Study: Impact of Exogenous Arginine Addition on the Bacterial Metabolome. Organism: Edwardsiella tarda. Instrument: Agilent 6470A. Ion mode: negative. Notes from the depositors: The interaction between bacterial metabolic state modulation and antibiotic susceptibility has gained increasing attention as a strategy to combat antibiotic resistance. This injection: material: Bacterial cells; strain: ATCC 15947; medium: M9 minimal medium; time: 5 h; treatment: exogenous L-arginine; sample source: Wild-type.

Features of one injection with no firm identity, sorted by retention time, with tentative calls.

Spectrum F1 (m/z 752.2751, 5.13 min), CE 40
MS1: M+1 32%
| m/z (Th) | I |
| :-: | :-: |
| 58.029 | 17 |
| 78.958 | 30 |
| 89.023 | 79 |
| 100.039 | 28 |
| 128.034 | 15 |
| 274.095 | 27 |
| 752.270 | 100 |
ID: Tentative formulas, best first: C28H51NO20P-, score 0.66. If right, neutral C28H52NO20P, [M-H]-. Under C28H51NO20P-: assigned ions: 128.034 C5H6NO3-, 100.039 C4H6NO2-, 89.023 C3H5O3-, 78.958 O3P-, 58.029 C2H4NO-.

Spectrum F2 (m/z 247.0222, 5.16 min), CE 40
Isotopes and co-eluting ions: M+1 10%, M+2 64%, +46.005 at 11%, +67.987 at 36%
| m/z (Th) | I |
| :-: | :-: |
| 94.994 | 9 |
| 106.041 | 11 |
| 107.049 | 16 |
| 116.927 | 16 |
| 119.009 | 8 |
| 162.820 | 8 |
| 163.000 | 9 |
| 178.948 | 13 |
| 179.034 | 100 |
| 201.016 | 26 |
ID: Tentative composition C10H8NaO6-. This ion alone may not settle the call.
Assigned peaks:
- 106.041: C7H6O-•
- 107.049: C7H7O-
- 163.000: C6H4NaO4- loss of C4H4O2
- 179.034: C9H7O4- loss of CHNaO2
- 201.016: C9H6NaO4- loss of CH2O2

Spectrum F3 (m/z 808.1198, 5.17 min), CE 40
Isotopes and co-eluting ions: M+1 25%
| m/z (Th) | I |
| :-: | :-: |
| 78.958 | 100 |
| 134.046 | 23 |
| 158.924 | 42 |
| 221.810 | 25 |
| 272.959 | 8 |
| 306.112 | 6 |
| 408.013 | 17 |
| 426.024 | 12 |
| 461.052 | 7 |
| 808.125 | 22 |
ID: [M-H]- of C23H38N7O17P3S; probably Acetyl-CoA, CC(=O)SCCNC(=O)CCNC(=O)C(O)C(C)(C)COP(=O)(O)OP(=O)(O)OCC1OC(n2cnc3c(N)ncnc32)C(O)C1OP(=O)(O)O or a near isomer. Class: Fatty Acyls.
Candidates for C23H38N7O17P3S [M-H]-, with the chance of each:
- 27% Acetyl-CoA, CC(=O)SCCNC(=O)CCNC(=O)C(O)C(C)(C)COP(=O)(O)OP(=O)(O)OCC1OC(n2cnc3c(N)ncnc32)C(O)C1OP(=O)(O)O
- 4% CC(C)(COP(=O)(O)OP(=O)(O)OCC1OC(n2cnc3c(N)ncnc32)C(O)C1OP(=O)(O)O)C(O)C(=O)NCCC(=O)NCCSCC=O
- 3% CC(=O)SCCNC(=O)CCNC(=O)C(O)C(C)(C)COP(=O)(O)OP(=O)(O)OCC1OC(n2cnc3c(N)ncnc32)C(OP(=O)(O)O)C1O
- 66% something else
Assigned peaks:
- 78.958: O3P-
- 134.046: C5H4N5-

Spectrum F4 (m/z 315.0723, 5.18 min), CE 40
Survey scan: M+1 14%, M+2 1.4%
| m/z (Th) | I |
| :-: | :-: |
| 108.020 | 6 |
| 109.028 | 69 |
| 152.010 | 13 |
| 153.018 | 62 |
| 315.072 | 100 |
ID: [M-H]- of C13H16O9; a weak lead is 2,3-dihydroxybenzoic acid 3-O-glucoside, O=C(O)c1cccc(OC2OC(CO)C(O)C(O)C2O)c1O or something close to it. Class: Organooxygen compounds.
Candidates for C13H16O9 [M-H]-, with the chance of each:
- 18% 2,3-dihydroxybenzoic acid 3-O-glucoside, O=C(O)c1cccc(OC2OC(CO)C(O)C(O)C2O)c1O
- 9% Protocatechuic acid 3-glucoside, O=C(O)c1ccc(O)c(OC2OC(CO)C(O)C(O)C2O)c1
- 6% Protocatechuic acid 4-O-beta-glucoside, O=C(O)c1ccc(OC2OC(CO)C(O)C(O)C2O)c(O)c1
- 67% something else
Assigned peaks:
- 109.028: C6H5O2-
- 152.010: C7H4O4-•
- 153.018: C7H5O4-
- 315.072: C13H15O9- precursor

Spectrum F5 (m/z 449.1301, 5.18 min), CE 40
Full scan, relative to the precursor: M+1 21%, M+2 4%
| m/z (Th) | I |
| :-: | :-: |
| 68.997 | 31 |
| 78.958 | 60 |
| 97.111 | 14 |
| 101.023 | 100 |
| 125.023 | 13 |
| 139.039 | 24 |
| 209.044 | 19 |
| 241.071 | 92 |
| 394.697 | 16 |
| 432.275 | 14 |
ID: C18H25O13-; most likely C17H24O11 as [M+HCOO]-. No structure assigned.
Candidates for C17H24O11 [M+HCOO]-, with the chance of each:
- 10% Feretoside, COC(=O)C1=COC(OC2OC(CO)C(O)C(O)C2O)C2C(CO)=CC(O)C12
- 7% Kingiside, COC(=O)C1=COC(OC2OC(CO)C(O)C(O)C2O)C2C(C)OC(=O)CC12
- 3% hastatoside, COC(=O)C1=COC(OC2OC(CO)C(O)C(O)C2O)C2C(C)CC(=O)C12O
- 80% something else
Assigned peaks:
- 68.997: C3HO2-
- 101.023: C4H5O3-
- 125.023: C6H5O3-
- 139.039: C7H7O3-
- 209.044: C10H9O5-
- 241.071: C11H13O6-

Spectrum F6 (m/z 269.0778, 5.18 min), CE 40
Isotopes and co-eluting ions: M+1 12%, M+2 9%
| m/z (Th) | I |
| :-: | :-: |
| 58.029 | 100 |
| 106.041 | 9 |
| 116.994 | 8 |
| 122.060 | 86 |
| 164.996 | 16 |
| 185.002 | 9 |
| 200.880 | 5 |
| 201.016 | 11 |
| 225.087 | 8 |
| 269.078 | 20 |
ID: Tentative composition C11H13N2O6-.
Assigned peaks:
- 58.029: C2H4NO-
- 122.060: C7H8NO-
- 225.087: C10H13N2O4- loss of CO2
- 269.078: C11H13N2O6- precursor

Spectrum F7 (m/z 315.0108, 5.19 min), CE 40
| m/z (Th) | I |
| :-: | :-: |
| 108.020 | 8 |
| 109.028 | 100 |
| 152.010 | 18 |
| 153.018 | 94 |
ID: Tentative composition C8H6F7O5-. This ion alone may not settle the call. The spectrum may be mixed.

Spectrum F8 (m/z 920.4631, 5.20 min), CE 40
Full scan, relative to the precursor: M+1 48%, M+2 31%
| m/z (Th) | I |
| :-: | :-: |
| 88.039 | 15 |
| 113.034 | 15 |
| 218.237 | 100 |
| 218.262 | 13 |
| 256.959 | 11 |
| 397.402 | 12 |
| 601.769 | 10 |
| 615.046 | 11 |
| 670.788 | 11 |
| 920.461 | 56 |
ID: No confident match or formula.

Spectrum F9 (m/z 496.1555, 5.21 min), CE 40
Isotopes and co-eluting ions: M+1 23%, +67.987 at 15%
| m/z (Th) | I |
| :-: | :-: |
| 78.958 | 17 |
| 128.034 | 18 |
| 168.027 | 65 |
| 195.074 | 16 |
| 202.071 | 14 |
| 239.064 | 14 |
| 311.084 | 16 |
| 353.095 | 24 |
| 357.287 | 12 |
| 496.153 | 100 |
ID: [M+Na-2H]- of C19H29N3O11; probably (anNAM)-Ae, CC(=O)NC1C2OCC(O2)C(O)C1OC(C)C(=O)NC(C)C(=O)NC(CCC(=O)O)C(=O)O or a near isomer. This ion alone may not settle the call.
Assigned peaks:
- 128.034: C5H6NO3-
- 168.027: C5H7NNaO4-
- 195.074: C7H12N2NaO3-
- 202.071: C8H12NO5-
- 239.064: C8H12N2NaO5-
- 311.084: C11H16N2NaO7-
- 496.153: C19H27N3NaO11- precursor

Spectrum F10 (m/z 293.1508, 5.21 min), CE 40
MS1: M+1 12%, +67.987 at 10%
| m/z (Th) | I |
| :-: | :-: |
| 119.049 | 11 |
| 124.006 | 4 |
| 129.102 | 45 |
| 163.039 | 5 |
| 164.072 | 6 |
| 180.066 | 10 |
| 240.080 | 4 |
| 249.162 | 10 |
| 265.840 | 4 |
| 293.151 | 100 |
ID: [M-H]- of C15H22N2O4; probably Ile-Tyr, CCC(C)C(N)C(=O)NC(Cc1ccc(O)cc1)C(=O)O or a near isomer. Class: Carboxylic acids and derivatives.
Candidates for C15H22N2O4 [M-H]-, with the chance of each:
- 25% H-Leu-Tyr-OH, CC(C)CC(N)C(=O)NC(Cc1ccc(O)cc1)C(=O)O
- 11% Ile-Tyr, CCC(C)C(N)C(=O)NC(Cc1ccc(O)cc1)C(=O)O
- 3% 2-(6-aminohexanoylamino)-3-(4-hydroxyphenyl)propanoic acid, NCCCCCC(=O)NC(Cc1ccc(O)cc1)C(=O)O
- 61% something else
Assigned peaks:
- 119.049: C8H7O-
- 129.102: C6H13N2O-
- 163.039: C9H7O3-
- 164.072: C9H10NO2-
- 180.066: C9H10NO3-
- 293.151: C15H21N2O4- precursor

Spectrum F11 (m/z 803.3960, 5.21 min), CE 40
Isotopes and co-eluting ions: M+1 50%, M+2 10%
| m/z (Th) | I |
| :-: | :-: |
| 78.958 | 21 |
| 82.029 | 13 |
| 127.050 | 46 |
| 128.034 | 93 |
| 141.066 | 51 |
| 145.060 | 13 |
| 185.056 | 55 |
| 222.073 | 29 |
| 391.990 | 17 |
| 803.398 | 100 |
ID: Unknown.

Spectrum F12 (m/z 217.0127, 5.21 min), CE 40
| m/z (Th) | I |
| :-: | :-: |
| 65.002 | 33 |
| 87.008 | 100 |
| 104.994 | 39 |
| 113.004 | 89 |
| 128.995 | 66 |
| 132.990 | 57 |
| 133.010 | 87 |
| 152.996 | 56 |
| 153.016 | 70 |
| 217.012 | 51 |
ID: Tentative composition C6H5F4O4-. The spectrum may be mixed.
Assigned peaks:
- 65.002: C4HO-
- 87.008: C3H3O3-
- 104.994: C4F3-
- 113.004: C5H2FO2-
- 132.990: C5F3O- loss of CH5FO3
- 133.010: C5H3F2O2- loss of CH2F2O2
- 152.996: C5HF4O- loss of CH2O2 + H2O
- 153.016: C5H4F3O2- loss of CHFO2
- 217.012: C6H5F4O4- precursor

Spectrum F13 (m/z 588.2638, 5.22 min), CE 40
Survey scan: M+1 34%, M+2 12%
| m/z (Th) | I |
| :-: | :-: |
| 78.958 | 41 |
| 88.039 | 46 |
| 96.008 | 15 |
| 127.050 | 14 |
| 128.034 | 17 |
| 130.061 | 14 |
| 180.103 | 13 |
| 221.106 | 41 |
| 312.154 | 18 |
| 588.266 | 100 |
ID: Not annotated.

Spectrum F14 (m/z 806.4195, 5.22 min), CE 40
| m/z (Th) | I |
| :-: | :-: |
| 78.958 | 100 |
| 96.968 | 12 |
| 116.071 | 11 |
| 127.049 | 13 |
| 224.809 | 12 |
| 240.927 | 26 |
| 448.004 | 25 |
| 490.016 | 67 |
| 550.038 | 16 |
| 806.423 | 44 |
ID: No annotation. The spectrum may be mixed.

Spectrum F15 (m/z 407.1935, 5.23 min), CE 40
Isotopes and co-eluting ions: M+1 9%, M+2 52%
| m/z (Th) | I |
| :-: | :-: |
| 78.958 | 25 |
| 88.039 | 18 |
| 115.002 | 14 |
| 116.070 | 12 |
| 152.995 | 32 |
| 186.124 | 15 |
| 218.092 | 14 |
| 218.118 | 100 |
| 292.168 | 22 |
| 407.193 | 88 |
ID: Tentative formulas, best first: C18H32ClN2O6-, score 0.10.
